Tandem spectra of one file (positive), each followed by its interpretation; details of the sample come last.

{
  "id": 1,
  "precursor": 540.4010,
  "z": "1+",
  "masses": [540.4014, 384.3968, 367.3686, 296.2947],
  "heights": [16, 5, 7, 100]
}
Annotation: Best ion formula, uncertain: C29H54N3O6+. RT 837 s.
Annotated peaks: 296.2947: C19H38NO+ | 540.4014: C29H54N3O6+ (precursor)

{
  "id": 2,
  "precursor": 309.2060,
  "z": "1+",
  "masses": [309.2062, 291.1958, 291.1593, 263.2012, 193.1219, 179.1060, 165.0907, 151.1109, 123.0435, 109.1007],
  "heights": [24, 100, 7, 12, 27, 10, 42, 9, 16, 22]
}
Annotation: Ion formula C18H29O4+; adduct and structure open. RT 838 s.
Annotated peaks: 109.1007: C8H13+ | 123.0435: C7H7O2+ (C11H22O2 lost) | 151.1109: C10H15O+ (C8H14O3 lost) | 165.0907: C10H13O2+ (C8H16O2 lost) | 179.1060: C11H15O2+ (C7H14O2 lost) | 193.1219: C12H17O2+ (C6H12O2 lost) | 309.2062: C18H29O4+ (precursor)

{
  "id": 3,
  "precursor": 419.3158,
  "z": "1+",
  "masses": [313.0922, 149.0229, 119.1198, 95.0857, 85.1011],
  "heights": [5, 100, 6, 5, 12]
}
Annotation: C26H43O4+; most likely C26H42O4 as [M+H]+. No structure assigned. RT 839 s.
Annotated peaks: 85.1011: C6H13+ | 95.0857: C7H11+ | 149.0229: C8H5O3+
Candidates for C26H42O4 [M+H]+, with the chance of each: Diisononyl phthalate, CC(C)CCCCCCOC(=O)c1ccccc1C(=O)OCCCCCCC(C)C, p=0.30 | Dinonyl phthalate, CCCCCCCCCOC(=O)c1ccccc1C(=O)OCCCCCCCCC, p=0.06 | Octyl decyl phthalate, CCCCCCCCCCOC(=O)c1ccccc1C(=O)OCCCCCCCC, p=0.06 | something else, p=0.58

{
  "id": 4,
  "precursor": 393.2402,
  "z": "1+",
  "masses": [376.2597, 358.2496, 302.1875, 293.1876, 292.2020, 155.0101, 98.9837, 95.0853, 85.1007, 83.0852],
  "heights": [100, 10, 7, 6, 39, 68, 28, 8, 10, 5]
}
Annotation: Best ion formula, uncertain: C19H38O6P+. RT 845 s.
Annotated peaks: 83.0852: C6H11+ | 85.1007: C6H13+ | 95.0853: C7H11+ | 98.9837: H4O4P+ | 155.0101: C3H8O5P+ | 292.2020: C18H28O3+• | 293.1876: C14H30O4P+ (C5H8O2 lost)
Candidates for C19H37O6P [M+H]+, with the chance of each: CPA(16:0/0:0), CCCCCCCCCCCCCCCC(=O)OCC1COP(=O)(O)O1, p=0.45 | something else, p=0.55

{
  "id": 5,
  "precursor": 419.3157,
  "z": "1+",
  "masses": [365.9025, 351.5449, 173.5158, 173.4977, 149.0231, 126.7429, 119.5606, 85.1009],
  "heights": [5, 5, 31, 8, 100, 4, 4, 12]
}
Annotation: C26H43O4+; most likely C26H42O4 as [M+H]+. No structure assigned. RT 847 s.
Annotated peaks: 85.1009: C6H13+ | 149.0231: C8H5O3+
Candidates for C26H42O4 [M+H]+, with the chance of each: Diisononyl phthalate, CC(C)CCCCCCOC(=O)c1ccccc1C(=O)OCCCCCCC(C)C, p=0.30 | Octyl decyl phthalate, CCCCCCCCCCOC(=O)c1ccccc1C(=O)OCCCCCCCC, p=0.03 | CCCC(C)(C)CCCOC(=O)c1ccccc1C(=O)OCCCC(C)CC(C)C, p=0.03 | something else, p=0.64

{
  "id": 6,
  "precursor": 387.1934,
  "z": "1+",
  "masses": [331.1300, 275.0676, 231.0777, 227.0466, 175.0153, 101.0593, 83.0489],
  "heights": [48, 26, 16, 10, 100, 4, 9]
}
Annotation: Mass differences fit C4H8 to 331.1300. Ranked ion formulas (unconfirmed): C19H32O6P+, score 0.51. Top candidate: [M+H]+ of C19H31O6P. If C19H32O6P+: fragment formulas: 331.1300 C15H24O6P+, 275.0676 C11H16O6P+, 231.0777 C10H16O4P+, 227.0466 C10H12O4P+, 175.0153 C6H8O4P+, 101.0593 C5H9O2+, 83.0489 C5H7O+. RT 851 s.

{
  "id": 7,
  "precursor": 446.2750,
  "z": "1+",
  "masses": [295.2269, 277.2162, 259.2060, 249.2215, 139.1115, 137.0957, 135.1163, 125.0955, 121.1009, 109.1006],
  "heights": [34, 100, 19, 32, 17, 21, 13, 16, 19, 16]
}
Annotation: Best ion formula, uncertain: C22H40NO8+. RT 851 s.
Annotated peaks: 109.1006: C8H13+ | 121.1009: C9H13+ | 125.0955: C8H13O+ | 135.1163: C10H15+ | 137.0957: C9H13O+ | 139.1115: C9H15O+ | 249.2215: C17H29O+ (C5H11NO7 lost) | 277.2162: C18H29O2+ (C4H11NO6 lost) | 295.2269: C18H31O3+ (C4H9NO5 lost)

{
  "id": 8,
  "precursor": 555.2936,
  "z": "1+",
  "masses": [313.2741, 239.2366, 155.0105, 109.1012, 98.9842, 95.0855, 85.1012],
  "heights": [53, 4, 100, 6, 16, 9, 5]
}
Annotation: Probably LPI 16:0, C25H49O12P, as [M+H-H2O]+. RT 855 s.
Annotated peaks: 85.1012: C6H13+ | 95.0855: C7H11+ | 98.9842: H4O4P+ | 109.1012: C8H13+ | 155.0105: C3H8O5P+ | 239.2366: C16H31O+

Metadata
Sample origin: Sorghum bicolor
MS platform: Orbitrap Fusion
Preparation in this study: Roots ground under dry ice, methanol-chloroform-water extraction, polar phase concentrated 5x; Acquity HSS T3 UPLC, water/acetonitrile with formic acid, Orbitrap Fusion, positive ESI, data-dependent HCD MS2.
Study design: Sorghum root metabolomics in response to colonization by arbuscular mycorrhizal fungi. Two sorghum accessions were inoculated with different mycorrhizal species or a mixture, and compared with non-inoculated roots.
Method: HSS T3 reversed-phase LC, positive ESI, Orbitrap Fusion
Material: root
Strain: accession PI56
Project: Sorghum Root Metabolomics
Accession: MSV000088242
